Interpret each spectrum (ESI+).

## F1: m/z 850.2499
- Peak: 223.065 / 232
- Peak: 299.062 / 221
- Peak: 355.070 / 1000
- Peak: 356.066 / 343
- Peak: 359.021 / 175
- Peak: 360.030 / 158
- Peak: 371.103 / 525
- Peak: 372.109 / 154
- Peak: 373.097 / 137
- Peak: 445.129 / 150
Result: Likely siloxane background ion. Confidence 0.95. RT = 10.7 min

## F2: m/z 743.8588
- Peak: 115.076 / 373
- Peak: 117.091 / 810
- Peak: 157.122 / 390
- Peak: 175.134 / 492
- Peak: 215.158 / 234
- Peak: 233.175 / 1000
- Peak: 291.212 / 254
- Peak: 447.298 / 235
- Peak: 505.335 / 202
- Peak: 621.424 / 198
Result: Small ions: 115.076 C6H11O2+. RT = 10.3 min

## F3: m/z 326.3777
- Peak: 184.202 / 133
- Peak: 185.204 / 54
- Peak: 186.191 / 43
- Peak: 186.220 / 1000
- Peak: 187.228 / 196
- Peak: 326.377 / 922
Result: Likely Didecyl-dimethylammonium, CCCCCCCCCC[N+](C)(C)CCCCCCCCCC or a close isomer (C22H48N, [M]+). This scan alone may not settle the call. Confidence 0.78. RT = 6.3 min.
Ranked candidates for C22H48N [M]+: Didecyl-dimethylammonium, CCCCCCCCCC[N+](C)(C)CCCCCCCCCC (0.36); something else (0.64)
Assigned peaks: 186.220 C12H28N+; 326.377 C22H48N+ (precursor)

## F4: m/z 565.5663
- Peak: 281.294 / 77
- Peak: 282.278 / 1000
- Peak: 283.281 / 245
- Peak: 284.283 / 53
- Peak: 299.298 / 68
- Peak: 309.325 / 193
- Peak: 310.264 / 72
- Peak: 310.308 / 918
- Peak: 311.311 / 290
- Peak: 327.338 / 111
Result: Likely N-[2-(hexadecanoylamino)ethyl]octadecanamide, CCCCCCCCCCCCCCCCCC(=O)NCCNC(=O)CCCCCCCCCCCCCCC or a close isomer (C36H72N2O2, [M+H]+). Likely class: Fatty Acyls. Confidence 0.73. RT = 10.0 min.
Ranked candidates for C36H72N2O2 [M+H]+: N-[2-(hexadecanoylamino)ethyl]octadecanamide, CCCCCCCCCCCCCCCCCC(=O)NCCNC(=O)CCCCCCCCCCCCCCC (0.73); something else (0.27)
Assigned peaks: 281.294 C18H37N2+; 282.278 C18H36NO+; 309.325 C20H41N2+; 310.308 C20H40NO+; 327.338 C20H43N2O+

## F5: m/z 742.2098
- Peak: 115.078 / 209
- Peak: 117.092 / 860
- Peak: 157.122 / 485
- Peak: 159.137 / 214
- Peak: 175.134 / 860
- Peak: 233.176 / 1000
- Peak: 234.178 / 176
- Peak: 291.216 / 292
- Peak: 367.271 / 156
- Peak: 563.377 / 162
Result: Small ions: 117.092 C6H13O2+. RT = 10.3 min

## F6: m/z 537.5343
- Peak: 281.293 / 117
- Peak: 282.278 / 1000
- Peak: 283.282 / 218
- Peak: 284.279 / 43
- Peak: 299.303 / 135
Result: [M+H]+ of C34H68N2O2; a weak lead is N-[2-(hexadecanoylamino)ethyl]hexadecanamide, CCCCCCCCCCCCCCCC(=O)NCCNC(=O)CCCCCCCCCCCCCCC or something close to it. Confidence 0.68. RT = 10.1 min.
Ranked candidates for C34H68N2O2 [M+H]+: N-[2-(hexadecanoylamino)ethyl]hexadecanamide, CCCCCCCCCCCCCCCC(=O)NCCNC(=O)CCCCCCCCCCCCCCC (0.68); something else (0.32)
Assigned peaks: 281.293 C18H37N2+; 282.278 C18H36NO+

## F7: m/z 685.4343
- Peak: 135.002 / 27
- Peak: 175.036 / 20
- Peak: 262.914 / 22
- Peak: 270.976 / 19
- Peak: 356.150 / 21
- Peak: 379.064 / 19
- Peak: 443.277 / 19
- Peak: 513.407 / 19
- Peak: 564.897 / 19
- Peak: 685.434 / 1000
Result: Tentative composition C42H63NaO4P+. This ion alone may not settle the call. RT = 11.7 min

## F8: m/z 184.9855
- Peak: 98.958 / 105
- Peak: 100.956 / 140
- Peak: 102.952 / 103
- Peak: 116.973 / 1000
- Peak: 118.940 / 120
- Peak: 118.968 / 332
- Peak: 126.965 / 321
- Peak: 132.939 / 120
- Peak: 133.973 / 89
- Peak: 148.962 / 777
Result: Likely inorganic or metal-containing ion. Confidence 0.80. RT = 13.7 min

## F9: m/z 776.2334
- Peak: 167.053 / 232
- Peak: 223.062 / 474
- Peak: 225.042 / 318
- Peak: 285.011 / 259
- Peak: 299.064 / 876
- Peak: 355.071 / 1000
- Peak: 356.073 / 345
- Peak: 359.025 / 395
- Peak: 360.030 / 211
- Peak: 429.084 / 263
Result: Likely siloxane background ion. Confidence 0.95. RT = 10.2 min

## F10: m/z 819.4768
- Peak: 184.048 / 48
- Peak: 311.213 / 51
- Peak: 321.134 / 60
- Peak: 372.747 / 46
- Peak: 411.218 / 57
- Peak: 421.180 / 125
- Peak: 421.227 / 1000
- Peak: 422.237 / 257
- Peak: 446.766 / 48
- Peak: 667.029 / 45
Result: Composition C36H78NaO14P2+; not identified further. This scan alone may not settle the call. Confidence 0.97. RT = 6.9 min.
Ranked candidates for C18H39O7P [2M+Na]+: Tri(butoxyethyl)phosphate, CCCCOCCOP(=O)(OCCOCCCC)OCCOCCCC (0.30); something else (0.70)

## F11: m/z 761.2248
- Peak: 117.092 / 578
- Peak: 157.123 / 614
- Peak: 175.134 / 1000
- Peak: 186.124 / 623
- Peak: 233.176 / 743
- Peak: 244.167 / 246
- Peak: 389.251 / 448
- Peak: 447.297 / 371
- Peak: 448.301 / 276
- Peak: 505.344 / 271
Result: Small ions: 117.092 C6H13O2+. RT = 11.2 min

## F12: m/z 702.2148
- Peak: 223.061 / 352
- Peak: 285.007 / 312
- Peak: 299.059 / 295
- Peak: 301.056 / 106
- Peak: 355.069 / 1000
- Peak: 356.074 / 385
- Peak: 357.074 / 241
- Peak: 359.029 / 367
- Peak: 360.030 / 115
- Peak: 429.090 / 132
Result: Likely siloxane background ion. Confidence 0.95. RT = 9.7 min

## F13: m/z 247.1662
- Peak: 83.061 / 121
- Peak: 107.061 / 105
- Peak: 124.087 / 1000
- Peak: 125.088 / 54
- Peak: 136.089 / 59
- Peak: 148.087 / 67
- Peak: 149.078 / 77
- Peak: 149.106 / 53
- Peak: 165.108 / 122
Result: Tentative composition C12H19N6+. Confidence 0.74. RT = 13.3 min.
Assigned peaks: 83.061 C4H7N2+; 124.087 C6H10N3+; 148.087 C8H10N3+ loss of C4H9N3; 149.106 C9H13N2+ loss of C3H6N4

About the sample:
Instrument: maXis
Run type: blank
Method: maXis qTOF, LC-MS/MS
Project: Antibiotic Mice Gavage Fecal Longitudinal Study
